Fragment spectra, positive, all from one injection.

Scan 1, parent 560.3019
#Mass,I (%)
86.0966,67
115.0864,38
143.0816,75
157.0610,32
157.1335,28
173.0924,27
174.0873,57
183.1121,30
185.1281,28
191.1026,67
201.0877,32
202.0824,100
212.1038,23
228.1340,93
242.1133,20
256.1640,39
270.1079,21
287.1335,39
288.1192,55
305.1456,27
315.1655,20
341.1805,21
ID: Small ions: 115.0864 C5H11N2O+, 86.0966 C5H12N+. Formula: undetermined. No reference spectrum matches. RT = 2.9 min

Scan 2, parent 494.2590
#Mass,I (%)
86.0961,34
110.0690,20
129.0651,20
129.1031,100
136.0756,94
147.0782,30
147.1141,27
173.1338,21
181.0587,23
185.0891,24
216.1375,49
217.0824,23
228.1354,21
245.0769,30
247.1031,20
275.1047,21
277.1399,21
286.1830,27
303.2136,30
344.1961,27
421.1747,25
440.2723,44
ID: Small ions: 129.1031 C6H13N2O+, 86.0961 C5H12N+. Often a marker: 86.0961 (leucine or isoleucine immonium); isomers are possible. Formula: undetermined. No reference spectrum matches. RT = 2.9 min

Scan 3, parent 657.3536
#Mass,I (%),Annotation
141.1033,12,
157.1340,25,C8H17N2O+
169.0970,22,C8H13N2O2+
169.1335,16,C9H17N2O+
185.0918,17,C8H13N2O3+
185.1302,31,
187.0709,13,
187.1044,12,
191.1039,13,C8H11N6+
197.1277,31,C10H17N2O2+
216.0984,14,
242.1482,34,
258.1449,100,
259.1489,13,
268.1638,16,C13H22N3O3+
286.1754,73,
288.1535,30,
370.2096,17,
372.1884,11,
373.1737,12,
373.2046,17,
382.2081,11,
ID: Ion formula probably C28H49N8O10+. A better scan would help confirm this. RT = 2.9 min

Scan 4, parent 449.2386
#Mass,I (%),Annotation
84.0787,22,
86.0952,31,C5H12N+
102.0555,21,C4H8NO2+
110.0713,54,C5H8N3+
112.0875,37,C5H10N3+
120.0796,69,C8H10N+
129.1026,56,C6H13N2O+
136.0744,55,
141.1017,100,C7H13N2O+
165.0527,16,C7H7N3O2+•
169.0970,56,C8H13N2O2+
169.1321,81,C9H17N2O+
171.0762,19,C7H11N2O3+
171.1160,18,C13H15+
173.1283,24,C8H17N2O2+
175.1176,25,C6H15N4O2+
182.0798,47,C9H12NO3+
183.1161,19,C14H15+
197.1279,23,C10H17N2O2+
233.1633,25,C14H21N2O+
304.1654,38,C16H22N3O3+
305.1612,21,C15H21N4O3+
ID: Ion formula probably C22H33N4O6+. RT = 2.9 min

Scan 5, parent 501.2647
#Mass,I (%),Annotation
84.0801,15,C5H10N+
86.0961,12,C5H12N+
102.0535,14,
110.0710,18,C5H8N3+
120.0800,11,C8H10N+
129.1027,23,C6H13N2O+
136.0754,36,C8H10NO+
147.0794,10,C10H11O+
155.0823,13,C7H11N2O2+
171.1492,9,C9H19N2O+
173.0932,10,
185.1091,9,
187.0994,11,C12H13NO+•
197.0968,10,C14H13O+
198.0907,9,C13H12NO+
227.1155,10,
229.1529,100,
242.1472,9,
244.1316,11,C15H18NO2+
267.1320,10,
309.1370,17,
310.1520,11,
ID: Ion formula probably C21H37N6O8+. The call may need more than this one scan. RT = 2.9 min

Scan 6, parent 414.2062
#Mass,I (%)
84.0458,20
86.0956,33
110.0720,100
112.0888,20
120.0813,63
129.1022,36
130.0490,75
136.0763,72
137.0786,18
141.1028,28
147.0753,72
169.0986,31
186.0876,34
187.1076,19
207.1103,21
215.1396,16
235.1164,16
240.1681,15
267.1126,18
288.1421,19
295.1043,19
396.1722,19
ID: Small ions: 147.0753 C5H11N2O3+, 141.1028 C7H13N2O+, 136.0763 C8H10NO+, 120.0813 C8H10N+, 86.0956 C5H12N+. Often a marker: 136.0763 (tyrosine immonium), 120.0813 (phenylalanine immonium), 86.0956 (leucine or isoleucine immonium); isomers are possible. Formula: undetermined. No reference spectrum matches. RT = 2.9 min

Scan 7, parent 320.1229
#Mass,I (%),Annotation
84.0802,7,C5H10N+
86.0950,8,C5H12N+
103.0565,9,
110.0701,37,C5H8N3+
112.0851,8,
118.0640,32,C8H8N+
130.0648,61,C9H8N+
132.0805,34,C9H10N+
143.0718,10,
144.0798,16,C10H10N+
146.0599,100,C9H8NO+
147.0624,19,
159.0906,17,C10H11N2+
159.1119,11,
169.0735,12,C8H11NO3+•
170.0614,42,
171.0574,8,
173.1272,9,
182.0593,8,C12H8NO+
188.0698,73,C11H10NO2+
189.0728,9,
271.1191,7,
ID: Tentatively aspartyltryptophan, NC(CC(=O)O)C(=O)NC(Cc1c[nH]c2ccccc12)C(=O)O or a related isomer (C15H17N3O5, [M+H]+). RT = 2.9 min.
Chance of each structure for C15H17N3O5 [M+H]+: aspartyltryptophan, NC(CC(=O)O)C(=O)NC(Cc1c[nH]c2ccccc12)C(=O)O (55%) | NC(CC(=O)NC(Cc1c[nH]c2ccccc12)C(=O)O)C(=O)O (4%) | other (41%)

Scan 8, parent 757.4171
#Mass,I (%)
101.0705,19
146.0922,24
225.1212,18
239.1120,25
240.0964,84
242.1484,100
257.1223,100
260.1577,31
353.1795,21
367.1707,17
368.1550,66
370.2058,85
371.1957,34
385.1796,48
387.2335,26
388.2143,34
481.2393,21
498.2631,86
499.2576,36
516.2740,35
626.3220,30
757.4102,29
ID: Small ions: 101.0705 C4H9N2O+. Formula: undetermined. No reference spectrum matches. RT = 3.0 min

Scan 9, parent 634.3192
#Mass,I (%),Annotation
141.1005,41,
169.0955,92,
182.0792,20,
186.1225,14,C8H16N3O2+
197.0941,12,
212.1011,15,
214.1169,83,
240.1324,100,
241.1381,14,
242.1500,14,C11H20N3O3+
243.1506,11,
253.1171,27,C12H17N2O4+
283.1407,16,C12H19N4O4+
294.1445,13,
311.1667,16,C9H23N6O6+
324.1506,10,
354.1711,14,
365.1841,12,C22H25N2O3+
382.2075,22,
421.2080,77,
422.2163,16,
453.2532,15,C18H37N4O9+
ID: Ion C29H44N7O9+, likely [M+H]+ of C29H43N7O9; structure open. RT = 3.0 min.
Chance of each structure for C29H43N7O9 [M+H]+: CC(NC(=O)C(C)NC(=O)C1CCCN1C(=O)C(CC(N)=O)NC(=O)C(N)C(C)C)C(=O)NC(Cc1ccc(O)cc1)C(=O)O (in silico) (17%) | other (83%)

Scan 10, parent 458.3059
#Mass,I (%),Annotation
84.0462,17,
84.0794,19,C5H10N+
86.0964,51,C5H12N+
102.0529,24,
110.0695,25,
129.1002,45,
136.0755,18,C8H10NO+
140.0821,22,C6H10N3O+
159.1109,21,
172.1085,17,C7H14N3O2+
183.1496,17,C10H19N2O+
185.1647,26,C10H21N2O+
197.1023,100,C8H13N4O2+
199.1805,100,C11H23N2O+
214.1349,31,
215.1320,18,
225.1753,18,
227.1720,26,
232.1368,27,
245.1788,15,C16H23NO+•
345.2267,26,C19H29N4O2+
458.3074,53,C20H40N7O5+ (precursor)
ID: Ion C20H40N7O5+, likely [M+H]+ of C20H39N7O5; structure open. A better scan would help confirm this. RT = 3.0 min

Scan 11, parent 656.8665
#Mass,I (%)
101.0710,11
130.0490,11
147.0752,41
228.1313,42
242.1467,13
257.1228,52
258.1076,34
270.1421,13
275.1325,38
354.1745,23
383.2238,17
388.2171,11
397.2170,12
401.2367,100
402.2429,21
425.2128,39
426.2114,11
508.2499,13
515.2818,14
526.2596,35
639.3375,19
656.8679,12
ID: Small ions: 147.0752 C5H11N2O3+, 101.0710 C4H9N2O+. Formula: undetermined. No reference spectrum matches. RT = 3.0 min

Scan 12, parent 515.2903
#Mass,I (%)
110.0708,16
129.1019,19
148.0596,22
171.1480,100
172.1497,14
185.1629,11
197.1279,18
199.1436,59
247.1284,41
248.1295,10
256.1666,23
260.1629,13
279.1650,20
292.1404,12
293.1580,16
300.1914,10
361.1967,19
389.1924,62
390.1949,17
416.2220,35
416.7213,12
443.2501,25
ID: Formula: undetermined. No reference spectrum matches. RT = 3.1 min

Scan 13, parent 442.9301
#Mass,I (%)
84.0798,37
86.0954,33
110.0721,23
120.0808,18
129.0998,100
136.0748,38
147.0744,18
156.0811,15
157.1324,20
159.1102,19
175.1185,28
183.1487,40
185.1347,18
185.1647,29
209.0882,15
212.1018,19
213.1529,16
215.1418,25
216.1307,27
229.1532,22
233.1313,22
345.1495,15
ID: Small ions: 156.0811 C11H10N+, 120.0808 C8H10N+, 86.0954 C5H12N+, 84.0798 C5H10N+. Often a marker: 120.0808 (phenylalanine immonium), 86.0954 (leucine or isoleucine immonium), 84.0798 (lysine or pipecolate immonium); isomers are possible. Formula: undetermined. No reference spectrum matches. RT = 3.1 min

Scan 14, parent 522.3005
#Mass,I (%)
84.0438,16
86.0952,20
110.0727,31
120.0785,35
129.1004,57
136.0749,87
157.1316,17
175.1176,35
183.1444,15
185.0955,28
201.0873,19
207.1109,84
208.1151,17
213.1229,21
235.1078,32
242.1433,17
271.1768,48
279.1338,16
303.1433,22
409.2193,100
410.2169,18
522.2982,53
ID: Small ions: 86.0952 C5H12N+, 84.0438 C4H6NO+. Often a marker: 86.0952 (leucine or isoleucine immonium), 84.0438 (glutamate or glutamine fragment); isomers are possible. Formula: undetermined. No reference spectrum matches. RT = 3.1 min

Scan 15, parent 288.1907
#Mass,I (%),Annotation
84.0779,8,
85.0493,5,
86.0975,44,C5H12N+
87.0999,7,
91.0532,6,C7H7+
110.0489,4,
110.0716,8,C5H8N3+
112.0605,4,
115.0863,15,C5H11N2O+
116.0911,6,
120.0848,19,
129.0981,4,
146.1177,100,C7H16NO2+
157.1309,8,
194.1447,5,
211.1270,5,
223.1191,5,
ID: Ion formula probably C13H26N3O4+. RT = 3.1 min

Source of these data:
Organism or sample type: Mus musculus
MS platform: maXis
Preparation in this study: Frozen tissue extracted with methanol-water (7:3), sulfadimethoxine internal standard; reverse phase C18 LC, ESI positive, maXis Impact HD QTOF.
Extract: methanol-water (7:3)
Material: stomach
Treatment: vehicle gavage
Background: antibiotic treated (ampicillin, vancomycin, neomycin, metronidazole)
Health: healthy
Method: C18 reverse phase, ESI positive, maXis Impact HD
Project: Antibiotic Mice All Tissue
